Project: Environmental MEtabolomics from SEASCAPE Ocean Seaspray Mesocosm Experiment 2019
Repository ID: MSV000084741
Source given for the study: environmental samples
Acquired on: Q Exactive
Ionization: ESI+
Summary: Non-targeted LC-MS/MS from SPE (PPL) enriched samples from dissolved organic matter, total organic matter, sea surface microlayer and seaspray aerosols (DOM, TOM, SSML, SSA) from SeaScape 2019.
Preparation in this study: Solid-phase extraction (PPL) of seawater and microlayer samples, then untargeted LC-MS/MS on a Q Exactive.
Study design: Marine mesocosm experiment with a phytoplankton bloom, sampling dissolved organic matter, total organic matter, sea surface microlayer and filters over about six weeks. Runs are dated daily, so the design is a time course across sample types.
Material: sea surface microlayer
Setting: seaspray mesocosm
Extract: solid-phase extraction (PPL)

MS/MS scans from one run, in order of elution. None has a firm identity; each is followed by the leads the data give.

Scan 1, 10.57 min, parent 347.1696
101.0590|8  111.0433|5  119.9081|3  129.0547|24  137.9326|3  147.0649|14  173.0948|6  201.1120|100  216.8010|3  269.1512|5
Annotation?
Likely formula C16H26O8 ([M+H]+, ion C16H27O8+). Estimated probability 0.88.
Assigned peaks: 101.0590: C5H9O2+ | 111.0433: C6H7O2+ | 129.0547: C6H9O3+ | 147.0649: C6H11O4+ | 173.0948: C12H13O+ | 201.1120: C10H17O4+
Chance of each structure for C16H26O8 [M+H]+: 6-[4-(5-carboxypentanoyloxy)butoxy]-6-oxohexanoic acid, O=C(O)CCCCC(=O)OCCCCOC(=O)CCCCC(=O)O: 46% | 6-[3-(5-carboxypentanoyloxy)butoxy]-6-oxohexanoic acid, CC(CCOC(=O)CCCCC(=O)O)OC(=O)CCCCC(=O)O: 15% | CC(COC(=O)CCCCC(=O)O)COC(=O)CCCCC(=O)O: 5% | something else: 34%

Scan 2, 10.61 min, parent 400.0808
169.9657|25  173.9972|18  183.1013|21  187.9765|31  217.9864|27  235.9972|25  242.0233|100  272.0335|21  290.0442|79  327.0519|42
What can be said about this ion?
Probably not a sample metabolite as such: iron adduct ion, FeC16H24O8+. Estimated probability 0.92.

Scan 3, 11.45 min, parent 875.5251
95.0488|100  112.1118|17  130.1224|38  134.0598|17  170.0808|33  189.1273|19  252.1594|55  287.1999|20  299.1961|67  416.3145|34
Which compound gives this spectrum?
Low-mass fragments fit 170.0808 C8H12NO3+, 130.1224 C7H16NO+, 112.1118 C7H14N+, 95.0488 C6H7O+.

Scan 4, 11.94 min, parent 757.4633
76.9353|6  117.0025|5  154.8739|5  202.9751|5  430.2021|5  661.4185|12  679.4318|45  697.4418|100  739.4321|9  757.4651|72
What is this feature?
Tentative composition C42H65N2O10+. This scan alone may not settle the call. Estimated probability 0.86.
Assigned peaks: 661.4185: C40H57N2O6+ loss of C2H8O4 | 679.4318: C40H59N2O7+ loss of C2H6O3 | 697.4418: C40H61N2O8+ loss of C2H4O2 | 757.4651: C42H65N2O10+ (precursor)

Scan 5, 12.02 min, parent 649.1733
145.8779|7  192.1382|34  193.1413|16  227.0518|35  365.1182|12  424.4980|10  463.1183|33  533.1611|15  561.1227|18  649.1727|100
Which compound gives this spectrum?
Composition C28H34NaO16+; not identified further.

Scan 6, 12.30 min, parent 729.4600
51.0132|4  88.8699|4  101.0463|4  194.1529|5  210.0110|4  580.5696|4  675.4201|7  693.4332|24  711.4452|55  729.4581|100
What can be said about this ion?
Tentative composition C41H63N2O9+. What was isolated is the M+2 isotope of that ion.

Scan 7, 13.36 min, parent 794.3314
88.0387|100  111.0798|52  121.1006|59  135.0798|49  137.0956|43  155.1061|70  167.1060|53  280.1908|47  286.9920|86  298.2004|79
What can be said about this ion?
Low-mass fragments fit 155.1061 C9H15O2+, 137.0956 C9H13O+, 135.0798 C9H11O+, 121.1006 C9H13+, 111.0798 C7H11O+, 88.0387 C3H6NO2+.

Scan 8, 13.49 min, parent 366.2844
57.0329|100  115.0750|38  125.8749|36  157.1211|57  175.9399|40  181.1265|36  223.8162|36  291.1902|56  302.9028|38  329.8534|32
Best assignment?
Tentative composition C18H40NO6+. This ion alone may not settle the call.
